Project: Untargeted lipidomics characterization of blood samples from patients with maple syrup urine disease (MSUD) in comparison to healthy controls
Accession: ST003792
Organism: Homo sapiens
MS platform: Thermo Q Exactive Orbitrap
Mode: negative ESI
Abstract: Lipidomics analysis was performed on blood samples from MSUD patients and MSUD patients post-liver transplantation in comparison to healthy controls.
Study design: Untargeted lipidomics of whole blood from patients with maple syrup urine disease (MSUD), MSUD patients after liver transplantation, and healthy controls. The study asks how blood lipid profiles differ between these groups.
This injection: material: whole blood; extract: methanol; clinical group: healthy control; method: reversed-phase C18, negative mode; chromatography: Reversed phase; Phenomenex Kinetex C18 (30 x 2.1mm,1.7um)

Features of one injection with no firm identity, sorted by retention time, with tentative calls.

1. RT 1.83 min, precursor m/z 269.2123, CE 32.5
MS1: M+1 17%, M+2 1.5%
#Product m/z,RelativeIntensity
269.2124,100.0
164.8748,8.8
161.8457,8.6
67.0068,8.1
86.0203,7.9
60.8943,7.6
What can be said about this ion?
Tentative composition C16H29O3-.

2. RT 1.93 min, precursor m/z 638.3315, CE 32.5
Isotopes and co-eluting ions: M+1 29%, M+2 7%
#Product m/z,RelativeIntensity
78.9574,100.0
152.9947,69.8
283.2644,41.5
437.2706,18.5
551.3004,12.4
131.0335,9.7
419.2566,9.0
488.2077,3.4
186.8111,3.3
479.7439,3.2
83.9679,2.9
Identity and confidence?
Composition C29H53NO12P-; not identified further.

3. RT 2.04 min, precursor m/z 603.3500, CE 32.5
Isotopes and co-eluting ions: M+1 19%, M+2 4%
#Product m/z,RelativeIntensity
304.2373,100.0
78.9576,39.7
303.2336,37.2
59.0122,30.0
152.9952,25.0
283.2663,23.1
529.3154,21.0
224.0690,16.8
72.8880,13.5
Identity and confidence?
Tentative composition C30H53NO9P-. What was isolated is the M+1 isotope of that ion.

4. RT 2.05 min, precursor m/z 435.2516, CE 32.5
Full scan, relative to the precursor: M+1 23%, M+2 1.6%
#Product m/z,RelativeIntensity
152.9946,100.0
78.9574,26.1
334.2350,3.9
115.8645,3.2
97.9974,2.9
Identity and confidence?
Likely the lipid LPA 18:1 (C21H41O7P, [M-H]-). Estimated probability 0.82.
Peaks:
152.9946: C3H6O5P-

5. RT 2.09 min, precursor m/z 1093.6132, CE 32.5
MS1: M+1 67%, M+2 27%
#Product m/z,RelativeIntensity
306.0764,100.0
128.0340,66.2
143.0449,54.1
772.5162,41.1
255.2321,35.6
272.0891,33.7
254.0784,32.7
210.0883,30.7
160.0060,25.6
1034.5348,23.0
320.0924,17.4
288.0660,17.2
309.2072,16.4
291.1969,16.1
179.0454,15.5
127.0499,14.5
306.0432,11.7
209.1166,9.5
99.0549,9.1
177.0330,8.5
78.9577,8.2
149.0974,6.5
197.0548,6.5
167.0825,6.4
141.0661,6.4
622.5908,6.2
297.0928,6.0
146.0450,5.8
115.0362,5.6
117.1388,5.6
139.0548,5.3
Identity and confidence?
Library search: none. No formula scored well. Mass differences fit C3H9N to 1034.5348. Small ions: 167.0825 C8H11N2O2-, 141.0661 C6H9N2O2-.

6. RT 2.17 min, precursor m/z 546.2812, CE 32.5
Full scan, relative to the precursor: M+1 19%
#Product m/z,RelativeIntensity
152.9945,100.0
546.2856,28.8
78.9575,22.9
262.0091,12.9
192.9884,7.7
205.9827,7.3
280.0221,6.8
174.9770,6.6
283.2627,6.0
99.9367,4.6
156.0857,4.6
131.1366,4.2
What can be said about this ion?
Likely the lipid LPS 18:0 (C24H48NO9P, [M+Na-2H]-). This ion alone may not settle the call. Estimated probability 0.80.
Peaks:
546.2856: C24H46NNaO9P- (precursor)
283.2627: C18H35O2-
262.0091: C6H10NNaO7P-
205.9827: C3H6NNaO6P-
192.9884: C3H7NaO6P-
174.9770: C3H5NaO5P-

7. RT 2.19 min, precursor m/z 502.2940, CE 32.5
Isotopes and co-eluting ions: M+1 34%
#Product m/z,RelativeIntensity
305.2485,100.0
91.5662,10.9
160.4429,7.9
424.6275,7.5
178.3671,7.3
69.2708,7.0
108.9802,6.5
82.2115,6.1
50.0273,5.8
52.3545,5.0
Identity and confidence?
Likely formula C25H46NO7P ([M-H]-, ion C25H45NO7P-). Estimated probability 0.82.
Peaks:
305.2485: C20H33O2- loss of C5H12NO5P

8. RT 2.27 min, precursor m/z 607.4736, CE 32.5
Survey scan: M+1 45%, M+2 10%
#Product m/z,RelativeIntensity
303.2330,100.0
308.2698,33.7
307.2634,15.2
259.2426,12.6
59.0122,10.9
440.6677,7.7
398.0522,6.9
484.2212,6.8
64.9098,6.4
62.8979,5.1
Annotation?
Composition C40H63O4-; not identified further.
